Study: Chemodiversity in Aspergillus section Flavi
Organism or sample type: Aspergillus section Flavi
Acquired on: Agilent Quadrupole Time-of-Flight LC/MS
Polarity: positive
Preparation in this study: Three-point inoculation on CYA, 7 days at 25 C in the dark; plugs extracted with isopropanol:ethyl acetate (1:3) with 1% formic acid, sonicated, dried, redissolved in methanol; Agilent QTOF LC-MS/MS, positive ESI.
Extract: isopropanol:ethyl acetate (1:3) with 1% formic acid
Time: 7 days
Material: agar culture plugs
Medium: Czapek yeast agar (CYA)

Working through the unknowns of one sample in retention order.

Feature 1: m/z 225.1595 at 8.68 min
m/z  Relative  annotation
42.0316  64
43.0170  145  C2H3O+
44.0122  180  CH2NO+
54.0329  54  C3H4N+
68.0487  212  C4H6N+
70.0276  209
81.0445  288  C4H5N2+
91.0554  58
107.0602  73  C6H7N2+
109.0770  275
110.0463  162  C5H6N2O+•
123.0529  49
135.1162  110  C10H15+ (C2H6N2O2 lost)
137.0705  1000  C7H9N2O+ (C5H12O lost)
137.1140  32
147.0225  32
149.0717  98
150.0782  247  C8H10N2O+•
150.1139  30
151.0871  60  C8H11N2O+ (C4H10O lost)
164.0936  75
179.1273  23
Assignment: Best ion formula, uncertain: C12H21N2O2+. Confidence 0.82.
Chance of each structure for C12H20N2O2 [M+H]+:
  Deoxyneo-beta-hydroxyaspergillic acid, CC(C)Cc1ncc(CC(C)(C)O)[nH]c1=O (0.13)
  4-(1-pentan-3-ylpyrazol-3-yl)butanoic acid, CCC(CC)n1ccc(CCCC(=O)O)n1 (0.04)
  something else (0.83)

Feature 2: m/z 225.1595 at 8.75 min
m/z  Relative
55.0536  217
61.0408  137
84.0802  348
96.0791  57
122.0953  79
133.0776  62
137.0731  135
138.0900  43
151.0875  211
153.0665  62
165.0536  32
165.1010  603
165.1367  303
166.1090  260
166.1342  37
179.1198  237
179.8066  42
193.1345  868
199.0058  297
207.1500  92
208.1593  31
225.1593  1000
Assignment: Best ion formula, uncertain: C12H21N2O2+.

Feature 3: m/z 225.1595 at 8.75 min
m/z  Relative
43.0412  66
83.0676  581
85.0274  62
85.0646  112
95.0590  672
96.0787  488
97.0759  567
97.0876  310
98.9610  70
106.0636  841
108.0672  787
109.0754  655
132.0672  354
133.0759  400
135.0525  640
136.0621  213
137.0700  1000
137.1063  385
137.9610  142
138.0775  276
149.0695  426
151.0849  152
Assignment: C12H21N2O2+; most likely C12H20N2O2 as [M+H]+. No structure assigned.

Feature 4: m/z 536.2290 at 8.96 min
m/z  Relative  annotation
86.0960  15
130.0637  16
157.0743  8
213.1379  26
241.1337  737  C15H17N2O+
241.2097  11
247.0863  29
261.0894  8
264.0756  27
278.0927  14
290.0930  66
362.1285  8
405.1338  178  C25H17N4O2+
423.1436  118  C25H19N4O3+
512.7435  8
518.1765  12
518.2188  750  C31H28N5O3+ (H2O lost)
518.4662  9
518.6263  10
518.6782  9
519.2197  21
536.2289  1000  precursor
Assignment: Tentatively Asperlicin, CC(C)CC1NC2N(C1=O)c1ccccc1C2(O)CC1NC(=O)c2ccccc2-n2c1nc1ccccc1c2=O or a related isomer (C31H29N5O4, [M+H]+). Confidence 0.68.
Chance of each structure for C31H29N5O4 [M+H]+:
  Asperlicin, CC(C)CC1NC2N(C1=O)c1ccccc1C2(O)CC1NC(=O)c2ccccc2-n2c1nc1ccccc1c2=O (0.68)
  something else (0.32)

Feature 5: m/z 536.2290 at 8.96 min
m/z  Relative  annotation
86.0957  64  C5H12N+
213.1380  103  C14H17N2+
229.1323  10
241.1335  1000  C15H17N2O+
241.2103  17
242.1355  19
290.0922  65  C17H12N3O2+
362.1285  23
405.1334  234  C25H17N4O2+
423.1442  93  C25H19N4O3+
490.2228  11
518.2176  86  C31H28N5O3+ (H2O lost)
536.2286  16  precursor
Assignment: Tentatively Asperlicin, CC(C)CC1NC2N(C1=O)c1ccccc1C2(O)CC1NC(=O)c2ccccc2-n2c1nc1ccccc1c2=O or a related isomer (C31H29N5O4, [M+H]+). Class: Pyrimidodiazepines. Confidence 0.69.
Chance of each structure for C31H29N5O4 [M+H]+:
  Asperlicin, CC(C)CC1NC2N(C1=O)c1ccccc1C2(O)CC1NC(=O)c2ccccc2-n2c1nc1ccccc1c2=O (0.69)
  CC(C)CC1NC2(O)C(CC3NC(=O)c4ccccc4-n4c3nc3ccccc3c4=O)c3ccccc3N2C1=O (0.04)
  something else (0.27)

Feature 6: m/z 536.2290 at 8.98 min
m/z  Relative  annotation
86.0958  68  C5H12N+
130.0648  12
157.0744  11
213.1386  105  C14H17N2+
241.1335  1000  C15H17N2O+
241.2108  24
242.1348  18
247.0849  21
249.0652  12
278.0902  10
290.0908  79  C17H12N3O2+
362.1305  19
405.1339  266  C25H17N4O2+
423.1443  122  C25H19N4O3+
518.2178  111  C31H28N5O3+ (H2O lost)
Assignment: Tentatively Asperlicin, CC(C)CC1NC2N(C1=O)c1ccccc1C2(O)CC1NC(=O)c2ccccc2-n2c1nc1ccccc1c2=O or a related isomer (C31H29N5O4, [M+H]+). Class: Pyrimidodiazepines. Confidence 0.69.
Chance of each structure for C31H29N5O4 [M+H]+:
  Asperlicin, CC(C)CC1NC2N(C1=O)c1ccccc1C2(O)CC1NC(=O)c2ccccc2-n2c1nc1ccccc1c2=O (0.69)
  CC(C)CC1NC2(O)C(CC3NC(=O)c4ccccc4-n4c3nc3ccccc3c4=O)c3ccccc3N2C1=O (0.04)
  something else (0.27)

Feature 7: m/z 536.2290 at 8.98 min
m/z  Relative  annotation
86.0958  94  C5H12N+
130.0648  92  C9H8N+
145.0750  52  C9H9N2+
156.0680  20
157.0753  246  C10H9N2+
158.0592  20
169.0751  32
170.0829  68
171.0912  46  C11H11N2+
175.0857  59  C10H11N2O+
196.1111  23
213.1385  1000  C14H17N2+
213.2119  20
214.1412  23
241.1335  293  C15H17N2O+
249.0657  71  C15H9N2O2+
288.0761  90  C17H10N3O2+
330.0850  20
362.1277  57  C24H16N3O+
387.1217  31
405.1337  165  C25H17N4O2+
406.1179  23
Assignment: Tentatively Asperlicin, CC(C)CC1NC2N(C1=O)c1ccccc1C2(O)CC1NC(=O)c2ccccc2-n2c1nc1ccccc1c2=O or a related isomer (C31H29N5O4, [M+H]+). This scan alone may not settle the call. Confidence 0.63.
Chance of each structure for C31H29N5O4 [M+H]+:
  Asperlicin, CC(C)CC1NC2N(C1=O)c1ccccc1C2(O)CC1NC(=O)c2ccccc2-n2c1nc1ccccc1c2=O (0.63)
  CC(C)CC1NC2(O)C(CC3NC(=O)c4ccccc4-n4c3nc3ccccc3c4=O)c3ccccc3N2C1=O (0.03)
  something else (0.34)

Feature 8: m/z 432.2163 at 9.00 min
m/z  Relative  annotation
172.0752  28  C11H10NO+
278.1422  30
298.1612  12
300.7087  9
328.1718  14
351.0945  19
354.2617  42
356.1682  19
356.9149  5
374.1744  186  C24H24NO3+ (C3H6O lost)
374.8839  6
375.2393  6
411.9548  6
414.2051  192  C27H28NO3+ (H2O lost)
430.0695  6
430.4356  13
432.2164  1000  precursor
Assignment: Best ion formula, uncertain: C27H30NO4+. Confidence 0.82.

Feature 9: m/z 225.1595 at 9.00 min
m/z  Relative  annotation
94.0638  64
100.1122  85  C6H14N+
120.1190  53
166.1097  65  C9H14N2O+•
166.1385  7
193.1350  48
207.1443  18
208.1571  111  C12H20N2O+•
208.1842  15
208.2141  5
225.1594  1000  precursor
Assignment: Best ion formula, uncertain: C12H21N2O2+. Confidence 0.80.
Chance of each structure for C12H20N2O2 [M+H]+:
  Neoaspergillic acid, CC(C)Cc1ncc(CC(C)C)[n+]([O-])c1O (0.12)
  something else (0.88)

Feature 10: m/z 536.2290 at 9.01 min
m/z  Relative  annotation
82.0652  17
159.0919  9
171.0894  16
213.1375  56  C14H17N2+
241.1337  652  C15H17N2O+
241.1929  11
241.2896  10
242.1353  24
290.0927  41  C17H12N3O2+
362.1240  13
405.1342  171  C25H17N4O2+
406.1362  15
423.1468  112
518.2189  873  C31H28N5O3+ (H2O lost)
518.3336  10
518.4951  9
518.5789  12
519.2217  63
533.4430  10
536.2296  1000  precursor
Assignment: Tentatively Asperlicin, CC(C)CC1NC2N(C1=O)c1ccccc1C2(O)CC1NC(=O)c2ccccc2-n2c1nc1ccccc1c2=O or a related isomer (C31H29N5O4, [M+H]+). Confidence 0.68.
Chance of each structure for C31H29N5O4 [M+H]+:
  Asperlicin, CC(C)CC1NC2N(C1=O)c1ccccc1C2(O)CC1NC(=O)c2ccccc2-n2c1nc1ccccc1c2=O (0.68)
  something else (0.32)

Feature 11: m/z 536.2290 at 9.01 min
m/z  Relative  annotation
41.0381  10
86.0958  69  C5H12N+
130.0627  21
157.0749  10
213.1379  163  C14H17N2+
241.1337  1000  C15H17N2O+
241.2102  11
249.0644  11
290.0920  129  C17H12N3O2+
405.1335  235  C25H17N4O2+
406.1394  11
423.1446  114  C25H19N4O3+
424.1484  10
501.1932  12
518.2181  122  C31H28N5O3+ (H2O lost)
536.2289  16  precursor
Assignment: Tentatively Asperlicin, CC(C)CC1NC2N(C1=O)c1ccccc1C2(O)CC1NC(=O)c2ccccc2-n2c1nc1ccccc1c2=O or a related isomer (C31H29N5O4, [M+H]+). Class: Pyrimidodiazepines. Confidence 0.69.
Chance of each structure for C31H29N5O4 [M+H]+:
  Asperlicin, CC(C)CC1NC2N(C1=O)c1ccccc1C2(O)CC1NC(=O)c2ccccc2-n2c1nc1ccccc1c2=O (0.69)
  CC(C)CC1NC2(O)C(CC3NC(=O)c4ccccc4-n4c3nc3ccccc3c4=O)c3ccccc3N2C1=O (0.04)
  something else (0.27)

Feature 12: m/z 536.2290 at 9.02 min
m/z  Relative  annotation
44.0484  24
86.0959  87  C5H12N+
130.0286  23
130.0649  129  C9H8N+
146.0233  23
157.0758  418  C10H9N2+
169.0741  34
170.0834  90
171.0904  65  C11H11N2+
175.0864  61  C10H11N2O+
181.0890  38
213.1387  1000  C14H17N2+
214.1402  25
241.1336  343  C15H17N2O+
242.1363  25
249.0659  135  C15H9N2O2+
288.0763  124  C17H10N3O2+
290.0918  31
330.0885  33
362.1279  59  C24H16N3O+
387.1254  24
405.1338  181  C25H17N4O2+
Assignment: Tentatively Asperlicin, CC(C)CC1NC2N(C1=O)c1ccccc1C2(O)CC1NC(=O)c2ccccc2-n2c1nc1ccccc1c2=O or a related isomer (C31H29N5O4, [M+H]+). This scan alone may not settle the call. Confidence 0.63.
Chance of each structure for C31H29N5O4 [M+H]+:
  Asperlicin, CC(C)CC1NC2N(C1=O)c1ccccc1C2(O)CC1NC(=O)c2ccccc2-n2c1nc1ccccc1c2=O (0.63)
  CC(C)CC1NC2(O)C(CC3NC(=O)c4ccccc4-n4c3nc3ccccc3c4=O)c3ccccc3N2C1=O (0.03)
  something else (0.34)

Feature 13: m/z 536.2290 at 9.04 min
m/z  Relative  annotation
86.0952  32
213.1391  66  C14H17N2+
241.1341  572  C15H17N2O+
241.2334  16
242.1335  19
290.0932  70
354.1614  17
362.1290  14
405.1318  128
423.1457  137
424.1572  19
515.7194  15
518.2184  948  C31H28N5O3+ (H2O lost)
518.3389  18
518.6681  13
519.2179  63
519.2614  14
519.4175  13
520.5011  13
536.2285  1000  precursor
Assignment: Tentatively Asperlicin, CC(C)CC1NC2N(C1=O)c1ccccc1C2(O)CC1NC(=O)c2ccccc2-n2c1nc1ccccc1c2=O or a related isomer (C31H29N5O4, [M+H]+). Confidence 0.68.
Chance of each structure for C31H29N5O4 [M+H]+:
  Asperlicin, CC(C)CC1NC2N(C1=O)c1ccccc1C2(O)CC1NC(=O)c2ccccc2-n2c1nc1ccccc1c2=O (0.68)
  something else (0.32)

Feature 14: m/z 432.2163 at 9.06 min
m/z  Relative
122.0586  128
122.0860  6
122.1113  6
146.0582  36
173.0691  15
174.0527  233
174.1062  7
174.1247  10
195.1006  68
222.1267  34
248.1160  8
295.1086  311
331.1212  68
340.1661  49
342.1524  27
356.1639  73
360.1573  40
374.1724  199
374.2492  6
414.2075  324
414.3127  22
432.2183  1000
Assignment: Best ion formula, uncertain: C27H30NO4+.

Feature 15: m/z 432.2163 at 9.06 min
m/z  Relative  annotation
43.0170  405  C2H3O+
105.0331  390  C7H5O+
122.0589  322  C7H8NO+
146.0598  575  C9H8NO+
147.9286  110
172.0742  372
174.0552  147  C10H8NO2+
179.0697  108  C10H11O3+
207.0783  201
211.0966  376  C11H15O4+
215.1065  149  C14H15O2+
232.1047  208
246.8557  106
332.1655  113
340.1679  155  C24H22NO+ (C3H8O3 lost)
356.1650  467  C24H22NO2+ (C3H8O2 lost)
356.9464  126
373.2743  222
374.1745  455  C24H24NO3+ (C3H6O lost)
387.1270  113
414.2085  1000
432.2167  325  precursor
Assignment: Best ion formula, uncertain: C27H30NO4+. Confidence 0.59.

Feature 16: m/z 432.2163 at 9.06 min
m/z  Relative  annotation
105.0313  282
122.0595  1000  C7H8NO+
130.0639  256  C9H8N+
145.0645  57  C10H9O+
146.0598  800  C9H8NO+
147.0433  91  C9H7O2+
149.0572  122
156.0780  130
161.0956  123  C11H13O+
166.0511  185
174.0538  73  C10H8NO2+
196.1080  132  C11H16O3+•
206.0950  210
230.0923  244
244.1120  167  C18H14N+
256.1113  188  C19H14N+
272.1083  56
286.0848  161  C19H12NO2+
312.0988  133
341.1433  82
354.1475  88  C24H20NO2+ (C3H10O2 lost)
356.1684  132
Assignment: Best ion formula, uncertain: C27H30NO4+. This scan alone may not settle the call. Confidence 0.81.

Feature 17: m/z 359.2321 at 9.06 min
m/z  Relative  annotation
71.0664  97
71.0858  162  C5H11+
91.0535  199  C7H7+
109.0993  200
115.0861  192  C5H11N2O+
123.0794  128  C8H11O+
133.0656  474
140.0683  57
147.0812  652  C10H11O+
147.1268  26
161.1309  163
166.0486  101  C8H8NO3+
175.0711  119
203.1430  1000  C14H19O+
203.1696  96
203.2181  25
305.1897  93
341.2199  85
341.3092  102
342.2076  58
357.4231  20
359.2343  307  precursor
Assignment: Best ion formula, uncertain: C21H31N2O3+. Confidence 0.61.

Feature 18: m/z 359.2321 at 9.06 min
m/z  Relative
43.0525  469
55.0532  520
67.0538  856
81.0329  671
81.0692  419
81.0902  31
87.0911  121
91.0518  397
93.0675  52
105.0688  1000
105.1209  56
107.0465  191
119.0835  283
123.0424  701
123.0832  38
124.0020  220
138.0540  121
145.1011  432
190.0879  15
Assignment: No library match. No formula scored well. By mass alone: 145.1011 C11H13+, 87.0911 C4H11N2+, 81.0692 C6H9+, 67.0538 C5H7+.

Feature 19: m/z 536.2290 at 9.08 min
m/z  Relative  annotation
104.1064  56  C5H14NO+
213.1374  192  C14H17N2+
241.1327  476  C15H17N2O+
241.7340  18
242.1385  102
276.0447  24
288.0747  38
290.0908  75  C17H12N3O2+
375.2141  48
405.1310  150
406.1386  26
423.1448  183  C25H19N4O3+
423.1879  12
494.9997  51
515.0872  26
515.5421  16
518.1486  48
518.2175  685  C31H28N5O3+ (H2O lost)
518.6066  12
519.2208  20
534.1314  27
536.2281  1000  precursor
Assignment: Tentatively Asperlicin, CC(C)CC1NC2N(C1=O)c1ccccc1C2(O)CC1NC(=O)c2ccccc2-n2c1nc1ccccc1c2=O or a related isomer (C31H29N5O4, [M+H]+). Confidence 0.65.
Chance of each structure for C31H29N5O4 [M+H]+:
  Asperlicin, CC(C)CC1NC2N(C1=O)c1ccccc1C2(O)CC1NC(=O)c2ccccc2-n2c1nc1ccccc1c2=O (0.65)
  something else (0.35)

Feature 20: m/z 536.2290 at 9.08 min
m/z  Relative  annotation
86.0955  52  C5H12N+
140.0688  37
158.0599  37
168.0698  32
171.0902  35
213.1390  103  C14H17N2+
241.1335  1000  C15H17N2O+
241.1929  17
241.2417  17
249.0651  12
285.1843  27
290.0919  158  C17H12N3O2+
360.1118  22
405.1340  230  C25H17N4O2+
405.2249  38
423.1418  80
423.4460  19
426.8124  17
460.2423  23
515.0715  13
518.2174  119  C31H28N5O3+ (H2O lost)
536.2238  18  precursor
Assignment: Tentatively Asperlicin, CC(C)CC1NC2N(C1=O)c1ccccc1C2(O)CC1NC(=O)c2ccccc2-n2c1nc1ccccc1c2=O or a related isomer (C31H29N5O4, [M+H]+). Class: Pyrimidodiazepines. Confidence 0.67.
Chance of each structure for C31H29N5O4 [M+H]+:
  Asperlicin, CC(C)CC1NC2N(C1=O)c1ccccc1C2(O)CC1NC(=O)c2ccccc2-n2c1nc1ccccc1c2=O (0.67)
  CC(C)CC1NC2(O)C(CC3NC(=O)c4ccccc4-n4c3nc3ccccc3c4=O)c3ccccc3N2C1=O (0.04)
  something else (0.29)

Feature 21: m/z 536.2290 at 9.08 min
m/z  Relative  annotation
69.0700  24
86.0960  134  C5H12N+
130.0642  71  C9H8N+
157.0760  292  C10H9N2+
170.0845  31
196.0791  54
197.0694  43
213.1389  1000  C14H17N2+
213.2152  16
241.1356  214
241.2848  20
249.0635  52
268.0864  21
286.0963  56  C18H12N3O+
288.0744  21
290.0895  28
292.1902  19
362.1285  21
377.1375  39
387.1199  22
401.1141  63
405.1404  46
Assignment: Tentatively Asperlicin, CC(C)CC1NC2N(C1=O)c1ccccc1C2(O)CC1NC(=O)c2ccccc2-n2c1nc1ccccc1c2=O or a related isomer (C31H29N5O4, [M+H]+). This scan alone may not settle the call. Confidence 0.63.
Chance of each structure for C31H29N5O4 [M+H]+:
  Asperlicin, CC(C)CC1NC2N(C1=O)c1ccccc1C2(O)CC1NC(=O)c2ccccc2-n2c1nc1ccccc1c2=O (0.63)
  CC(C)CC1NC2(O)C(CC3NC(=O)c4ccccc4-n4c3nc3ccccc3c4=O)c3ccccc3N2C1=O (0.03)
  something else (0.34)

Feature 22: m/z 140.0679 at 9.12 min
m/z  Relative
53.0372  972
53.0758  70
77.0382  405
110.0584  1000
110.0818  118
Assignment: Best ion formula, uncertain: C5H11NNaO2+. This scan alone may not settle the call.
